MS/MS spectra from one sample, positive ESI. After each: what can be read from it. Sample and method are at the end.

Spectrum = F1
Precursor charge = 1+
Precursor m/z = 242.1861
84.0807 (I=74) "C5H10N+",
85.0399 (I=49) "C3H5N2O+",
86.0965 (I=62) "C5H12N+",
112.0764 (I=50) "C6H10NO+",
113.1070 (I=35) "C6H13N2+",
141.1027 (I=54) "C7H13N2O+",
197.1637 (I=31) "C11H21N2O+ loss of CH3NO",
225.1591 (I=100) "C12H21N2O2+ loss of NH3",
232.2009 (I=23),
242.1846 (I=28) "C12H24N3O2+ (precursor)"
Result: Ion C12H24N3O2+, likely [M+H]+ of C12H23N3O2; structure open. Estimated probability 0.74. Eluted at 17.7 min. Energy setting: 50.
Possible structures for C12H23N3O2 [M+H]+ (probability): 3-(4-aminobutyl)-6-(2-methylpropyl)piperazine-2,5-dione, CC(C)CC1NC(=O)C(CCCCN)NC1=O, p=0.34 | 3-(4-aminobutyl)-6-[(2S)-butan-2-yl]piperazine-2,5-dione, CCC(C)C1NC(=O)C(CCCCN)NC1=O (in silico), p=0.12 | something else, p=0.54

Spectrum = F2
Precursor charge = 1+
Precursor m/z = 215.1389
70.0650 (I=100) "C4H8N+",
72.0808 (I=2),
116.0708 (I=1),
132.0661 (I=2),
187.1234 (I=1),
215.1398 (I=2) "C10H19N2O3+ (precursor)"
Result: Likely H-Pro-Val-OH, CC(C)C(NC(=O)C1CCCN1)C(=O)O or a close isomer (C10H18N2O3, [M+H]+). Estimated probability 0.78. Eluted at 17.7 min. Energy setting: 50.
Possible structures for C10H18N2O3 [M+H]+ (probability): H-Pro-Val-OH, CC(C)C(NC(=O)C1CCCN1)C(=O)O, p=0.78 | something else, p=0.22

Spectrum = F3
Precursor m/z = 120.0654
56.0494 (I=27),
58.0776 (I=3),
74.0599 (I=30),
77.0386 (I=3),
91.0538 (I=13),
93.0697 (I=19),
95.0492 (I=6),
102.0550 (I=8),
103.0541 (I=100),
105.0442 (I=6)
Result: Ion formula C4H10NO3+; adduct and structure open. Eluted at 17.7 min. Energy setting: 50.

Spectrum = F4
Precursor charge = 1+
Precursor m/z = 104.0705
47.9824 (I=3),
56.0494 (I=100) "C3H6N+ loss of CH4O2",
57.0335 (I=7) "C3H5O+ loss of CH5NO",
58.0651 (I=11) "C3H8N+ loss of CH2O2",
61.0106 (I=60),
69.0335 (I=3),
74.0598 (I=5) "C3H8NO+ loss of CH2O",
87.0441 (I=5) "C4H7O2+ loss of NH3",
87.9085 (I=3),
104.0706 (I=6) "C4H10NO2+ (precursor)"
Result: Ion C4H10NO2+, likely [M+H]+ of C4H9NO2; structure open. Estimated probability 0.86. Eluted at 17.7 min. Energy setting: 50.
Possible structures for C4H9NO2 [M+H]+ (probability): (3-aminooxetan-3-yl)methanol, NC1(CO)COC1, p=0.11 | something else, p=0.89

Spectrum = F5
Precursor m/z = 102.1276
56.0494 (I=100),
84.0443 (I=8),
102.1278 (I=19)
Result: Ion formula C6H16N+; adduct and structure open. The spectrum may be mixed. Eluted at 17.8 min. Energy setting: 50.

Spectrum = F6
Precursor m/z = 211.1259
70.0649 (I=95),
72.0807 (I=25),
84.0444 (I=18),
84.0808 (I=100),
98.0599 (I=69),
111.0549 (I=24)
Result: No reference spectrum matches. Formula: undetermined. Low-mass fragments fit 84.0808 C5H10N+, 72.0807 C4H10N+, 70.0649 C4H8N+. Possible markers: 84.0808 (lysine or pipecolate immonium), 70.0649 (proline immonium). The spectrum may be mixed. Eluted at 17.7 min. Energy setting: 50.

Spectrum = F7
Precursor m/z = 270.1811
52.9254 (I=40),
54.9563 (I=49),
84.0810 (I=65) "C5H10N+",
86.0826 (I=48),
86.0963 (I=100) "C5H12N+",
92.0847 (I=46),
112.0759 (I=84) "C6H10NO+",
225.1594 (I=93) "C12H21N2O2+ loss of CH3NO"
Result: Best ion formula, uncertain: C13H24N3O3+. Estimated probability 0.55. Eluted at 17.6 min. Energy setting: 50.

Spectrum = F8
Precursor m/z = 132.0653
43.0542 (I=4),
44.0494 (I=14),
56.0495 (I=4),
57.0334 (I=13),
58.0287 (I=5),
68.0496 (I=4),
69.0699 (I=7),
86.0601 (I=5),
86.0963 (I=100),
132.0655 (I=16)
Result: Ion formula C5H10NO3+; adduct and structure open. Some main peaks are unassigned, so the spectrum may be mixed. The spectrum may be mixed. Eluted at 17.7 min. Energy setting: 50.

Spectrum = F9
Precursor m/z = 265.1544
72.0808 (I=61) "C4H10N+",
95.0675 (I=26),
112.0448 (I=29),
120.0810 (I=100) "C8H10N+",
191.8311 (I=29)
Result: Ion C14H21N2O3+, likely [M+H]+ of C14H20N2O3; structure open. Likely class: Carboxylic acids and derivatives. Estimated probability 0.86. Eluted at 17.7 min. Energy setting: 50.
Possible structures for C14H20N2O3 [M+H]+ (probability): Valylphenylalanine, CC(C)C(N)C(=O)NC(Cc1ccccc1)C(=O)O, p=0.29 | Phenylalanylvaline, CC(C)C(NC(=O)C(N)Cc1ccccc1)C(=O)O, p=0.05 | something else, p=0.66

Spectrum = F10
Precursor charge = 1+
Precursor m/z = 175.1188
60.0555 (I=29),
70.0652 (I=100) "C4H8N+",
72.0808 (I=19) "C4H10N+",
80.0310 (I=16),
84.0810 (I=47) "C5H10N+ loss of CH5N3O2",
112.0759 (I=56)
Result: Likely Arginine, NC(N)=NCCCC(N)C(=O)O (C6H14N4O2, [M+H]+). Estimated probability 0.75. The spectrum may be mixed. Eluted at 17.8 min. Energy setting: 50.
Possible structures for C6H14N4O2 [M+H]+ (probability): Arginine, NC(N)=NCCCC(N)C(=O)O, p=0.75 | something else, p=0.25

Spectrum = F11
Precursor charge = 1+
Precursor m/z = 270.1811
84.0812 (I=83) "C5H10N+",
86.0967 (I=58) "C5H12N+",
90.9465 (I=61),
100.1092 (I=52),
112.0762 (I=96) "C6H10NO+",
141.1012 (I=69) "C7H13N2O+",
176.8752 (I=50),
225.1598 (I=100) "C12H21N2O2+ loss of CH3NO"
Result: Ion formula C13H24N3O3+; adduct and structure open. Likely class: Carboxylic acids and derivatives. This scan alone may not settle the call. Estimated probability 0.92. Eluted at 17.7 min. Energy setting: 50.

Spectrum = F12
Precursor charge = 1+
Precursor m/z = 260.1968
84.0806 (I=100) "C5H10N+",
86.0964 (I=19) "C5H12N+",
107.9077 (I=11),
137.0838 (I=11) "C8H11NO+•",
255.2589 (I=11)
Result: Ion C12H26N3O3+, likely [M+H]+ of C12H25N3O3; structure open. Likely class: Carboxylic acids and derivatives. This scan alone may not settle the call. Estimated probability 0.91. Eluted at 17.7 min. Energy setting: 50.

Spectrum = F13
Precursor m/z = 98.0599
70.0652 (I=100) "C4H8N+ loss of CO",
90.9973 (I=30),
98.0604 (I=60) "C5H8NO+ (precursor)"
Result: [M+H-H2O]+ of C5H9NO2; best candidate, uncertain: Proline, O=C(O)C1CCCN1. This scan alone may not settle the call. Estimated probability 0.53. Eluted at 17.7 min. Energy setting: 50.
Possible structures for C5H9NO2 [M+H-H2O]+ (probability): Proline, O=C(O)C1CCCN1, p=0.53 | something else, p=0.47

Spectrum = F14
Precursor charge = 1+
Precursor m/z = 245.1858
69.0699 (I=8) "C5H9+",
70.0652 (I=15) "C4H8N+",
86.0963 (I=100) "C5H12N+",
98.0605 (I=6) "C5H8NO+",
120.0810 (I=10) "C8H10N+",
179.9824 (I=5),
214.0557 (I=5)
Result: [M+H]+ of C12H24N2O3; a weak lead is H-Leu-Ile-OH, CCC(C)C(NC(=O)C(N)CC(C)C)C(=O)O or something close to it. Likely class: Carboxylic acids and derivatives. Estimated probability 0.57. Eluted at 17.7 min. Energy setting: 50.

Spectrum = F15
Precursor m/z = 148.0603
57.0337 (I=51) "C3H5O+ loss of C2H5NO3",
65.9983 (I=34) "C3NO+ loss of C2H10O3",
84.0445 (I=100) "C4H6NO+ loss of CH2O2 + H2O",
84.0809 (I=62),
85.0838 (I=77)
Result: Ion C5H10NO4+, likely [M+H]+ of C5H9NO4; structure open. Estimated probability 0.81. The spectrum may be mixed. Eluted at 17.7 min. Energy setting: 50.
Possible structures for C5H9NO4 [M+H]+ (probability): 4-Hydroxyglutamate semialdehyde, NC(CC(O)C=O)C(=O)O, p=0.28 | glutamic acid, NC(CCC(=O)O)C(=O)O, p=0.07 | 2-hydroxy-2-(3-hydroxyazetidin-3-yl)acetic acid, O=C(O)C(O)C1(O)CNC1, p=0.06 | something else, p=0.59

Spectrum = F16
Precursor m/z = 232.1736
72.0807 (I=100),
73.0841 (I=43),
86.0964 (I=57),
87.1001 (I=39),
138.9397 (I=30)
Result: [M+H]+ of C11H22N2O3; a weak lead is ValylIsoleucine, CCC(C)C(NC(=O)C(N)C(C)C)C(=O)O or something close to it. The selected precursor is its M+1 isotope peak. Estimated probability 0.51. Eluted at 17.6 min. Energy setting: 50.

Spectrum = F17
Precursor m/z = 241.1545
55.0542 (I=44) "C4H7+",
72.0810 (I=100) "C4H10N+",
82.0652 (I=37) "C5H8N+",
86.0968 (I=97) "C5H12N+",
195.1501 (I=41) "C11H19N2O+ loss of CH2O2"
Result: Ion C12H21N2O3+, likely [M+H]+ of C12H20N2O3; structure open. Likely class: Carboxylic acids and derivatives. Estimated probability 0.80. Eluted at 17.7 min. Energy setting: 50.

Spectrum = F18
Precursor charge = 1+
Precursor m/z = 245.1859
69.0696 (I=9) "C5H9+",
70.0652 (I=18) "C4H8N+",
86.0964 (I=100) "C5H12N+",
87.1080 (I=4),
120.0805 (I=7) "C8H10N+",
130.9743 (I=5)
Result: [M+H]+ of C12H24N2O3; a weak lead is H-Leu-Ile-OH, CCC(C)C(NC(=O)C(N)CC(C)C)C(=O)O or something close to it. Estimated probability 0.57. Eluted at 17.7 min. Energy setting: 50.

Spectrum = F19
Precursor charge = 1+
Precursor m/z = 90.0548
44.0494 (I=100) "C2H6N+ loss of CH2O2",
72.0808 (I=5),
90.0550 (I=7) "C3H8NO2+ (precursor)"
Result: [M+H]+ of C3H7NO2; best candidate, uncertain: Alanine, CC(N)C(=O)O. Likely class: Carboxylic acids and derivatives. Estimated probability 0.51. Eluted at 17.8 min. Energy setting: 50.
Possible structures for C3H7NO2 [M+H]+ (probability): Alanine, CC(N)C(=O)O, p=0.51 | Sarcosine, CNCC(=O)O, p=0.13 | something else, p=0.36

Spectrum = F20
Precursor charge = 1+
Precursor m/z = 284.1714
83.0601 (I=13) "C4H7N2+",
84.0805 (I=68) "C5H10N+",
110.0712 (I=100) "C5H8N3+",
156.0764 (I=59) "C6H10N3O2+",
174.9341 (I=10)
Result: Likely lysylhistidine, NCCCCC(N)C(=O)NC(Cc1cnc[nH]1)C(=O)O or a close isomer (C12H21N5O3, [M+H]+). Estimated probability 0.72. Eluted at 17.8 min. Energy setting: 50.
Possible structures for C12H21N5O3 [M+H]+ (probability): lysylhistidine, NCCCCC(N)C(=O)NC(Cc1cnc[nH]1)C(=O)O, p=0.72 | something else, p=0.28

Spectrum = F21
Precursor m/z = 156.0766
62.0885 (I=6),
83.0601 (I=7) "C4H7N2+ loss of C2H3NO2",
96.9294 (I=6),
110.0713 (I=100) "C5H8N3+ loss of CH2O2",
114.9193 (I=6)
Result: Ion C6H10N3O2+, likely [M+H]+ of C6H9N3O2; structure open. Estimated probability 0.83. Eluted at 17.7 min. Energy setting: 50.
Possible structures for C6H9N3O2 [M+H]+ (probability): histidine, NC(Cc1c[nH]cn1)C(=O)O, p=0.37 | something else, p=0.63

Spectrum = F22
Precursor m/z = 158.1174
56.0494 (I=22) "C3H6N+",
70.0650 (I=17) "C4H8N+ loss of C4H8O2",
112.1119 (I=100) "C7H14N+ loss of CH2O2",
158.1173 (I=40) "C8H16NO2+ (precursor)"
Result: Ion C8H16NO2+, likely [M+H]+ of C8H15NO2; structure open. Likely class: Carboxylic acids and derivatives. Estimated probability 0.81. Eluted at 17.7 min. Energy setting: 50.

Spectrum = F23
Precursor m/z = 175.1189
60.0555 (I=30),
70.0651 (I=100) "C4H8N+",
72.0810 (I=28) "C4H10N+",
74.9070 (I=20),
84.0807 (I=90) "C5H10N+ loss of CH5N3O2",
112.0760 (I=76)
Result: Likely Arginine, NC(N)=NCCCC(N)C(=O)O (C6H14N4O2, [M+H]+). Likely class: Carboxylic acids and derivatives. Estimated probability 0.75. The spectrum may be mixed. Eluted at 17.7 min. Energy setting: 50.
Possible structures for C6H14N4O2 [M+H]+ (probability): Arginine, NC(N)=NCCCC(N)C(=O)O, p=0.75 | something else, p=0.25

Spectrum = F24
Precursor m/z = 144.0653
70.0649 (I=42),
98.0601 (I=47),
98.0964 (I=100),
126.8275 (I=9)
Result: Ion formula C6H10NO3+; adduct and structure open. The spectrum may be mixed. Eluted at 17.7 min. Energy setting: 50.

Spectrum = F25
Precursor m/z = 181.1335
70.0652 (I=100) "C4H8N+",
88.0804 (I=36),
153.1393 (I=52) "C9H17N2+ loss of CO",
181.1344 (I=46) "C10H17N2O+ (precursor)"
Result: Ion C10H17N2O+, likely [M+H]+ of C10H16N2O; structure open. Estimated probability 0.78. Eluted at 17.7 min. Energy setting: 50.
Possible structures for C10H16N2O [M+H]+ (probability): 2-(3,4-dihydro-2H-pyrrol-4-yl)piperidine-1-carbaldehyde, O=CN1CCCCC1C1C=NCC1, p=0.15 | Smipine, O=CN1CCCCC1C1=NCCC1, p=0.06 | something else, p=0.79

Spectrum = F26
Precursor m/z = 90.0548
44.0494 (I=100) "C2H6N+ loss of CH2O2",
72.0809 (I=4),
90.0551 (I=6) "C3H8NO2+ (precursor)"
Result: [M+H]+ of C3H7NO2; best candidate, uncertain: Alanine, CC(N)C(=O)O. Estimated probability 0.51. Eluted at 17.7 min. Energy setting: 50.
Possible structures for C3H7NO2 [M+H]+ (probability): Alanine, CC(N)C(=O)O, p=0.51 | Sarcosine, CNCC(=O)O, p=0.13 | something else, p=0.36

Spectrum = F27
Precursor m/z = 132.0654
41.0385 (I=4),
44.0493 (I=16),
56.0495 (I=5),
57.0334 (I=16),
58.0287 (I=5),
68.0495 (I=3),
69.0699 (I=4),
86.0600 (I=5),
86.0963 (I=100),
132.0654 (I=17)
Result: Ion formula C5H10NO3+; adduct and structure open. Some main peaks are unassigned, so the spectrum may be mixed. The spectrum may be mixed. Eluted at 17.6 min. Energy setting: 50.

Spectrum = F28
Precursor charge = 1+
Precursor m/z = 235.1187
70.0651 (I=37) "C4H8N+ pyrrolinium (proline/pyrrolidine immonium)",
82.0525 (I=17),
110.0711 (I=100) "C5H8N3+ histidine immonium",
235.1189 (I=75) "C11H15N4O2+ (precursor)"
Result: Likely Cyclo(his-pro), O=C1C(Cc2cnc[nH]2)N=C(O)C2CCCN12 (C11H14N4O2, [M+H]+). Estimated probability 0.85. Eluted at 17.7 min. Energy setting: 50.
Possible structures for C11H14N4O2 [M+H]+ (probability): Cyclo(his-pro), O=C1C(Cc2cnc[nH]2)N=C(O)C2CCCN12, p=0.85 | something else, p=0.15

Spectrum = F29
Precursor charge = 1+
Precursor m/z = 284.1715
56.0256 (I=6),
83.0604 (I=7) "C4H7N2+",
84.0806 (I=57) "C5H10N+",
110.0712 (I=100) "C5H8N3+",
156.0769 (I=57) "C6H10N3O2+"
Result: Likely lysylhistidine, NCCCCC(N)C(=O)NC(Cc1cnc[nH]1)C(=O)O or a close isomer (C12H21N5O3, [M+H]+). Likely class: Carboxylic acids and derivatives. Estimated probability 0.72. Eluted at 17.7 min. Energy setting: 50.
Possible structures for C12H21N5O3 [M+H]+ (probability): lysylhistidine, NCCCCC(N)C(=O)NC(Cc1cnc[nH]1)C(=O)O, p=0.72 | something else, p=0.28

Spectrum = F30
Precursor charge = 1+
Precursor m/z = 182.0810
45.9698 (I=34),
91.0542 (I=83) "C7H7+ loss of C2H5NO3",
119.0492 (I=60) "C8H7O+ loss of CH5NO2",
123.0436 (I=40) "C7H7O2+ loss of C2H5NO",
136.0756 (I=100) "C8H10NO+ loss of CH2O2"
Result: [M+H]+ of C9H11NO3; a weak lead is Tyrosine, NC(Cc1ccc(O)cc1)C(=O)O or something close to it. Estimated probability 0.53. Eluted at 17.7 min. Energy setting: 50.
Possible structures for C9H11NO3 [M+H]+ (probability): Tyrosine, NC(Cc1ccc(O)cc1)C(=O)O, p=0.43 | 3-Hydroxyphenylalanine, NC(Cc1cccc(O)c1)C(=O)O, p=0.05 | something else, p=0.52

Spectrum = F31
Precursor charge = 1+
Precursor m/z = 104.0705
56.0494 (I=100) "C3H6N+ loss of CH4O2",
57.0333 (I=4) "C3H5O+ loss of CH5NO",
58.0652 (I=12) "C3H8N+ loss of CH2O2",
61.0106 (I=80),
74.0599 (I=6) "C3H8NO+ loss of CH2O",
87.0440 (I=6) "C4H7O2+ loss of NH3",
104.0707 (I=8) "C4H10NO2+ (precursor)"
Result: Ion C4H10NO2+, likely [M+H]+ of C4H9NO2; structure open. Estimated probability 0.86. Eluted at 17.7 min. Energy setting: 50.
Possible structures for C4H9NO2 [M+H]+ (probability): (3-aminooxetan-3-yl)methanol, NC1(CO)COC1, p=0.11 | something else, p=0.89

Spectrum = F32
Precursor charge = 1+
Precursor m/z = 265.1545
72.0805 (I=18) "C4H10N+",
89.9659 (I=18),
120.0811 (I=100) "C8H10N+",
180.9252 (I=20),
230.2488 (I=21),
248.1241 (I=18)
Result: [M+H]+ of C14H20N2O3; a weak lead is Phenylalanylvaline, CC(C)C(NC(=O)C(N)Cc1ccccc1)C(=O)O or something close to it. Estimated probability 0.63. Eluted at 17.6 min. Energy setting: 50.
Possible structures for C14H20N2O3 [M+H]+ (probability): Phenylalanylvaline, CC(C)C(NC(=O)C(N)Cc1ccccc1)C(=O)O, p=0.14 | something else, p=0.86

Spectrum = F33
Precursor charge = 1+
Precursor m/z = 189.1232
44.0495 (I=48) "C2H6N+",
72.0808 (I=89) "C4H10N+",
86.0965 (I=100) "C5H12N+",
110.9560 (I=23),
129.1011 (I=26)
Result: Ion C8H17N2O3+, likely [M+H]+ of C8H16N2O3; structure open. Estimated probability 0.87. Eluted at 17.8 min. Energy setting: 50.

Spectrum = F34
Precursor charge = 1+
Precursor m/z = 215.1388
70.0650 (I=100) "C4H8N+",
72.0806 (I=2),
116.0707 (I=2),
132.0659 (I=2),
215.1394 (I=4) "C10H19N2O3+ (precursor)"
Result: Likely H-Pro-Val-OH, CC(C)C(NC(=O)C1CCCN1)C(=O)O or a close isomer (C10H18N2O3, [M+H]+). Estimated probability 0.78. Eluted at 17.8 min. Energy setting: 50.
Possible structures for C10H18N2O3 [M+H]+ (probability): H-Pro-Val-OH, CC(C)C(NC(=O)C1CCCN1)C(=O)O, p=0.78 | something else, p=0.22

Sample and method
Species: Escherichia coli
Instrument: Thermo Orbitrap Exploris 240
Run details: time: 4 h; dose: 4x MIC; strain: clinical isolate; material: culture supernatant
Dataset: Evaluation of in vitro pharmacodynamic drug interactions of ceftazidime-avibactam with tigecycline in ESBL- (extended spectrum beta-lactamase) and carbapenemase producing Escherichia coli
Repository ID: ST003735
